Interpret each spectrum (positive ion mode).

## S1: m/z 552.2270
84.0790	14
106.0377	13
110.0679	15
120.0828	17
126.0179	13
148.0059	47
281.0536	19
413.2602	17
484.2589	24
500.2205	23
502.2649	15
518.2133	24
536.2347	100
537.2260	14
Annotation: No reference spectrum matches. Ranked ion formulas (unconfirmed): C20H40N3NaO11P+, score 0.10. RT = 275 s

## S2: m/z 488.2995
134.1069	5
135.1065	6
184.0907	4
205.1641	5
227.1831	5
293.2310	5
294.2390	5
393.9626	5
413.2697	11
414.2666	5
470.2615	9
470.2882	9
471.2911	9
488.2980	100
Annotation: [M+Na]+ of C26H43NO6; a weak lead is glycocholic acid, CC(CCC(=O)NCC(=O)O)C1CCC2C3C(O)CC4CC(O)CCC4(C)C3CC(O)C12C or something close to it. Class: Steroids and steroid derivatives. A better scan would help confirm this. (p = 0.55). RT = 298 s.
Annotated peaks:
- 293.2310 = C15H33O5+
- 294.2390 = C16H33NNaO2+
- 413.2697 = C26H37O4+ loss of H6NNaO2
- 414.2666 = C25H36NO4+ loss of CH7NaO2
- 470.2882 = C26H41NNaO5+ loss of H2O
- 488.2980 = precursor

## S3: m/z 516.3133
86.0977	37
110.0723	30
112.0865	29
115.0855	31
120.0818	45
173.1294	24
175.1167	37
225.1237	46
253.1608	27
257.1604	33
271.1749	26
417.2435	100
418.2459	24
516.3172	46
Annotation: Ion C22H42N7O7+, likely [M+H]+ of C22H41N7O7; structure open. A better scan would help confirm this. (p = 0.83). RT = 203 s.
Annotated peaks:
- 86.0977 = C5H12N+
- 112.0865 = C5H10N3+
- 115.0855 = C5H11N2O+
- 120.0818 = C8H10N+
- 173.1294 = C8H17N2O2+
- 225.1237 = C11H17N2O3+
- 253.1608 = C7H21N6O4+
- 257.1604 = C11H21N4O3+
- 271.1749 = C12H23N4O3+
- 417.2435 = C17H33N6O6+ loss of C5H9NO
- 516.3172 = precursor

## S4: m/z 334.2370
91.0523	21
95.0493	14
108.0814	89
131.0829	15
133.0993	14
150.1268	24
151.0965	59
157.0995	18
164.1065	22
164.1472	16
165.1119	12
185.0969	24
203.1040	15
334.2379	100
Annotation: Best ion formula, uncertain: C20H32NO3+. RT = 260 s

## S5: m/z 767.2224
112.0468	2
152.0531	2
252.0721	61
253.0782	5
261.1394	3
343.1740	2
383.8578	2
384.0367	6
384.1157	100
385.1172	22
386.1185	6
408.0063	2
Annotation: [2M+H]+ of C14H17N5O8, probably S-N6-succinyladenosine, O=C(O)CC(Nc1ncnc2c1ncn2C1OC(CO)C(O)C1O)C(=O)O. This ion alone may not settle the call. (p = 0.75). RT = 144 s

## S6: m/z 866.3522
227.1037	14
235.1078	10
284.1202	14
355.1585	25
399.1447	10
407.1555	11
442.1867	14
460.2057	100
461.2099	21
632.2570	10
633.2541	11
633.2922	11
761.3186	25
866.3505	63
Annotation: Best ion formula, uncertain: C36H52N9O16+. (p = 0.68). RT = 184 s.
Candidates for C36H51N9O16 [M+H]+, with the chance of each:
- CC(NC(=O)CNC(=O)C(CCC(=O)O)NC(=O)C1CCCN1C(=O)C(CC(=O)O)NC(=O)CNC(=O)C(C)NC(=O)C(N)Cc1ccc(O)cc1)C(=O)NC(CO)C(=O)O (in silico): 0.12
- something else: 0.88
Annotated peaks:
- 235.1078 = C12H15N2O3+
- 761.3186 = C31H49N6O16+
- 866.3505 = precursor

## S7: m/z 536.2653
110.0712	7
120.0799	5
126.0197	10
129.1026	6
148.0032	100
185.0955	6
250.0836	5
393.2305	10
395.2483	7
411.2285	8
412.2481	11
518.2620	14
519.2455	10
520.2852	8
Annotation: Ion C26H43NNaO7S+, likely [M+Na]+ of C26H43NO7S; structure open. Class: Steroids and steroid derivatives. A better scan would help confirm this. (p = 0.90). RT = 266 s.
Candidates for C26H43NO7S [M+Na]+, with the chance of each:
- CC(CCC(=O)NCCS(=O)(=O)O)C1CCC2C3C(OO)C=C4CC(O)CCC4(C)C3CCC12C (in silico): 0.06
- 7-oxo-taurodeoxycholate, CC(CCC(=O)NCCS(=O)(=O)O)C1CCC2C3C(=O)CC4CC(O)CCC4(C)C3CC(O)C12C: 0.05
- CC(CCC(=O)NCCS(=O)(=O)O)C1CCC2C3C(O)C(=O)C4CC(O)CCC4(C)C3CCC12C (in silico): 0.05
- something else: 0.84
Annotated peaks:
- 120.0799 = C8H10N+
- 126.0197 = C5H4NO3+
- 393.2305 = C19H37O6S+

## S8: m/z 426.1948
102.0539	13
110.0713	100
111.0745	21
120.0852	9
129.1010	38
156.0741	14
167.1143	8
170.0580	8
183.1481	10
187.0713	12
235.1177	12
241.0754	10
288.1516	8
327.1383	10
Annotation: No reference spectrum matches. No confident formula. By mass alone: 102.0539 C4H8NO2+. RT = 172 s

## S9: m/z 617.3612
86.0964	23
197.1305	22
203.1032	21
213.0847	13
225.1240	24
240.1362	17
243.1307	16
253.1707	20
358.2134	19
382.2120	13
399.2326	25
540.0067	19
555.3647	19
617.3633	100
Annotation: Best ion formula, uncertain: C31H49N6O7+. This spectrum alone may not be enough to confirm it. (p = 0.64). RT = 190 s.
Candidates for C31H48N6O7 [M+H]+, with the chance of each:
- CC(C)CC(N)C(=O)N1CCCC1C(=O)N1CCCC1C(=O)N1CCCC1C(=O)N1CCCC1C(=O)N1CCCC1C(=O)O: 0.13
- CCC(C)C(N)C(=O)N1CCCC1C(=O)N1CCCC1C(=O)N1CCCC1C(=O)N1CCCC1C(=O)N1CCCC1C(=O)O (in silico): 0.07
- something else: 0.80
Annotated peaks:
- 86.0964 = C5H12N+
- 197.1305 = C15H17+
- 225.1240 = C11H17N2O3+
- 243.1307 = C6H19N4O6+
- 253.1707 = C17H21N2+
- 358.2134 = C20H28N3O3+
- 382.2120 = C22H28N3O3+
- 555.3647 = C30H47N6O4+ loss of CH2O3
- 617.3633 = precursor

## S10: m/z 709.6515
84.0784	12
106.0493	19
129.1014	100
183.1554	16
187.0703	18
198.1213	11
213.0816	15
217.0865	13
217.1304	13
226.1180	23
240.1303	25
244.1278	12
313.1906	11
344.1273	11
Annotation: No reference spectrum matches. No confident formula. By mass alone: 106.0493 C3H8NO3+. RT = 235 s

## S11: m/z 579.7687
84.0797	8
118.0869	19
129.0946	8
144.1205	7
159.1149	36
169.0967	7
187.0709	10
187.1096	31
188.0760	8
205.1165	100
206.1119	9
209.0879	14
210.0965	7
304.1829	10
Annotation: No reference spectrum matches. No confident formula. By mass alone: 118.0869 C5H12NO2+, 84.0797 C5H10N+. RT = 188 s

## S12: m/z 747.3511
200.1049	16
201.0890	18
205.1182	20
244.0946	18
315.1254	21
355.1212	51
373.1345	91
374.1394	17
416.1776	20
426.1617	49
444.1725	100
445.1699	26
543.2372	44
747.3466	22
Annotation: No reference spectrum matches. No confident formula. RT = 178 s

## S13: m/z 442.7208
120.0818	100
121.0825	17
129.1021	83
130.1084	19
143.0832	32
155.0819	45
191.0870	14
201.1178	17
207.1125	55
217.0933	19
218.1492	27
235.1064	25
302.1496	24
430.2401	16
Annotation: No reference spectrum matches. No confident formula. RT = 235 s

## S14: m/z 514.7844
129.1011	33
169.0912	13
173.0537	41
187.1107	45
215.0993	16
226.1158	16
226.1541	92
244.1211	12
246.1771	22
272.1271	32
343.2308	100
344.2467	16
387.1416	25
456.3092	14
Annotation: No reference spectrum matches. No confident formula. RT = 223 s

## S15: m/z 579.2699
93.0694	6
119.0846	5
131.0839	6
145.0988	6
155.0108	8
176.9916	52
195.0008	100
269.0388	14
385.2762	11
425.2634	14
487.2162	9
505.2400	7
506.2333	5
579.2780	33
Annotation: A weak lead: LPG 22:6, C28H45O9P, [M+Na]+. (p = 0.67). RT = 393 s.
Annotated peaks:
- 93.0694 = C7H9+
- 119.0846 = C9H11+
- 176.9916 = C3H7NaO5P+
- 385.2762 = C25H37O3+

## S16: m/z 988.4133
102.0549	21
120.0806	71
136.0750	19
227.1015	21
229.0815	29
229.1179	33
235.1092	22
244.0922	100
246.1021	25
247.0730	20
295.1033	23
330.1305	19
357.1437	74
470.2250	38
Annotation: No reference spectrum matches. No confident formula. By mass alone: 120.0806 C8H10N+, 102.0549 C4H8NO2+. Often a marker: 120.0806 (phenylalanine immonium); isomers are possible. RT = 358 s

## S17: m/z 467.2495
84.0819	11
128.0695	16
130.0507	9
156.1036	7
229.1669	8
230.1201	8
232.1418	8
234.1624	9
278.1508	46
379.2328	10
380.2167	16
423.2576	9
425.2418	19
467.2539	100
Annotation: Best ion formula, uncertain: C22H35N4O7+. This spectrum alone may not be enough to confirm it. (p = 0.52). RT = 167 s.
Annotated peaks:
- 84.0819 = C5H10N+
- 128.0695 = C6H10NO2+
- 130.0507 = C5H8NO3+
- 278.1508 = C14H20N3O3+
- 379.2328 = C19H31N4O4+ loss of C3H4O3
- 380.2167 = C19H30N3O5+ loss of C3H5NO2
- 423.2576 = C21H35N4O5+ loss of CO2
- 425.2418 = C20H33N4O6+ loss of C2H2O
- 467.2539 = precursor

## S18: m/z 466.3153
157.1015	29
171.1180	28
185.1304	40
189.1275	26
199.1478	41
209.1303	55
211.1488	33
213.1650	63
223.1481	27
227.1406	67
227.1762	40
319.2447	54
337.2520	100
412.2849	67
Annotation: Tentatively glycocholic acid, CC(CCC(=O)NCC(=O)O)C1CCC2C3C(O)CC4CC(O)CCC4(C)C3CC(O)C12C (C26H43NO6, [M+H]+). Class: Steroids and steroid derivatives. (p = 0.64). RT = 297 s.
Candidates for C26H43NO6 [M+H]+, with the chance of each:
- glycocholic acid, CC(CCC(=O)NCC(=O)O)C1CCC2C3C(O)CC4CC(O)CCC4(C)C3CC(O)C12C: 0.64
- CC(CCC(=O)NCC(=O)O)C1CCC2C3(O)CCC4CC(O)CCC4(C)C3CC(O)C12C: 0.07
- CC(CCC(=O)NCC(=O)O)C1CCC2C3C(O)CC4CC(O)CCC4(C)C3CC(C)C12O: 0.04
- something else: 0.25
Annotated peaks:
- 157.1015 = C12H13+
- 171.1180 = C13H15+
- 189.1275 = C13H17O+
- 199.1478 = C15H19+
- 209.1303 = C16H17+
- 211.1488 = C16H19+
- 213.1650 = C16H21+
- 223.1481 = C17H19+
- 319.2447 = C17H35O5+
- 337.2520 = C24H33O+
- 412.2849 = C26H38NO3+ loss of 3 H2O

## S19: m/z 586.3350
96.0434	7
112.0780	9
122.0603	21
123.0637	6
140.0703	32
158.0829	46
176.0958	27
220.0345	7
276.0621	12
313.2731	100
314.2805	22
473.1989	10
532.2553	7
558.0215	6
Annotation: Best ion formula, uncertain: C26H53NO11P+. (p = 0.72). RT = 391 s.
Annotated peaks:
- 96.0434 = C5H6NO+
- 122.0603 = C7H8NO+
- 140.0703 = C7H10NO2+
- 276.0621 = C10H15NO6P+
- 313.2731 = C19H37O3+

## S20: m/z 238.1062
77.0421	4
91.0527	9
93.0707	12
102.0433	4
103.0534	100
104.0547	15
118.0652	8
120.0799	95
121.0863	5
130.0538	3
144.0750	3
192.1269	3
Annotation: [M+H]+ of C12H15NO4, probably N-lactoyl-phenylalanine, CC(O)C(=O)NC(Cc1ccccc1)C(=O)O. Class: Carboxylic acids and derivatives. (p = 0.88). RT = 213 s.
Candidates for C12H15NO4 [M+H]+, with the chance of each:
- N-lactoyl-phenylalanine, CC(O)C(=O)NC(Cc1ccccc1)C(=O)O: 0.88
- something else: 0.12
Annotated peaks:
- 91.0527 = C7H7+ benzyl/tropylium
- 93.0707 = C7H9+
- 103.0534 = C8H7+
- 118.0652 = C8H8N+
- 120.0799 = C8H10N+ phenylalanine immonium

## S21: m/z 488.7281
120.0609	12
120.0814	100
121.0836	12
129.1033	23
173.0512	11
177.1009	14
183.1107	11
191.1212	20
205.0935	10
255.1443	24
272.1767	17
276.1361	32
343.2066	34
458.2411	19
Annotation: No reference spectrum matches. No confident formula. By mass alone: 129.1033 C6H13N2O+, 120.0814 C8H10N+. Often a marker: 120.0814 (phenylalanine immonium); isomers are possible. RT = 177 s

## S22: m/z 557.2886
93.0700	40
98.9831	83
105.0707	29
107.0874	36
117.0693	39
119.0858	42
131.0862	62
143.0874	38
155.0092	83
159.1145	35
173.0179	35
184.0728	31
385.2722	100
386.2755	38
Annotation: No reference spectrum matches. No confident formula. By mass alone: 131.0862 C10H11+, 119.0858 C9H11+, 105.0707 C8H9+, 93.0700 C7H9+. RT = 390 s

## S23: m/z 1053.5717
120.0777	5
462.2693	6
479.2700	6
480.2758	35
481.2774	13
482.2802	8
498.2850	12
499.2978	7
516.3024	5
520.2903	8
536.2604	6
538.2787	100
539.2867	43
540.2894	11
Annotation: Composition C52H90N2NaO14S2+; not identified further. Much of the strong signal is not assigned to this ion. RT = 260 s

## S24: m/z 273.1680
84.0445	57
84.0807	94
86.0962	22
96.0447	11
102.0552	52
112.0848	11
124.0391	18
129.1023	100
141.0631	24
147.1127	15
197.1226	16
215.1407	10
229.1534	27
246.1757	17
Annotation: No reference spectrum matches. No confident formula. By mass alone: 86.0962 C5H12N+, 84.0807 C5H10N+, 84.0445 C4H6NO+. Often a marker: 86.0962 (leucine or isoleucine immonium), 84.0807 (lysine or pipecolate immonium), 84.0445 (glutamate or glutamine fragment); isomers are possible. RT = 180 s

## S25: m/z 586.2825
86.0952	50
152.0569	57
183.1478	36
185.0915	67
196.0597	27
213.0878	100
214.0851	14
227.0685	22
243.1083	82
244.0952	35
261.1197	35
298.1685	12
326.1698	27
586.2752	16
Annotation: Ion C24H40N7O10+, likely [M+H]+ of C24H39N7O10; structure open. Class: Polypeptides. A better scan would help confirm this. (p = 0.92). RT = 137 s.
Candidates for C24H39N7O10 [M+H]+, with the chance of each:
- CC(C)CC(NC(=O)C1CCCN1C(=O)C(N)CC(=O)O)C(=O)NC(CCC(N)=O)C(=O)NC(CC(N)=O)C(=O)O (in silico): 0.10
- something else: 0.90
Annotated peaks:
- 86.0952 = C5H12N+
- 152.0569 = C5H6N5O+
- 183.1478 = C10H19N2O+
- 185.0915 = C8H13N2O3+
- 261.1197 = C9H17N4O5+
- 298.1685 = C16H20N5O+
- 326.1698 = C15H24N3O5+

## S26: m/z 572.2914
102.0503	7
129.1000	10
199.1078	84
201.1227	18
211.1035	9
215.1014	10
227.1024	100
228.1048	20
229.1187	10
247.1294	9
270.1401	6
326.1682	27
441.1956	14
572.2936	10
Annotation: Best ion formula, uncertain: C25H42N5O10+. (p = 0.54). RT = 204 s.
Annotated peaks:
- 199.1078 = C9H15N2O3+
- 201.1227 = C9H17N2O3+
- 211.1035 = C5H15N4O5+
- 215.1014 = C9H15N2O4+
- 227.1024 = C10H15N2O4+
- 229.1187 = C10H17N2O4+
- 247.1294 = C10H19N2O5+
- 270.1401 = C7H20N5O6+
- 441.1956 = C19H29N4O8+
- 572.2936 = precursor

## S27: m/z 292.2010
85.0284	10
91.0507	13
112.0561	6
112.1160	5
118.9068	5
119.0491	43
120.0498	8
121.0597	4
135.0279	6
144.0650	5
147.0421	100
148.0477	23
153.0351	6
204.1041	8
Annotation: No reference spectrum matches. Ranked ion formulas (unconfirmed): C16H26N3O2+, score 0.10. By mass alone: 85.0284 C4H5O2+. RT = 93 s

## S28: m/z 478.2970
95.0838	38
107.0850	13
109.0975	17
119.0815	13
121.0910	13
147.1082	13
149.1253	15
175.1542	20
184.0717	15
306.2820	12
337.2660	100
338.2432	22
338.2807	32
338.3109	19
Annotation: Best ion formula, uncertain: C27H44NO4S+. This spectrum alone may not be enough to confirm it. RT = 376 s

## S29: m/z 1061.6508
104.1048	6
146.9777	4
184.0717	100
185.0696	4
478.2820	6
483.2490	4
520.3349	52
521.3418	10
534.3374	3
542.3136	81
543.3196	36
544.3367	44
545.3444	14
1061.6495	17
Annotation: Best ion formula, uncertain: C52H100N2NaO14P2+. Much of the strong signal is not assigned to this ion. RT = 382 s

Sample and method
Sample origin: Mus musculus
Mass spectrometer: maXis
This injection: treatment: gavage of Glycocholic acid; method: C18 reverse phase, ESI positive, maXis Impact HD; extract: methanol-water (7:3); background: antibiotic treated (ampicillin, vancomycin, neomycin, metronidazole); material: jejunum; health: healthy
Data set: Antibiotic Mice All Tissue
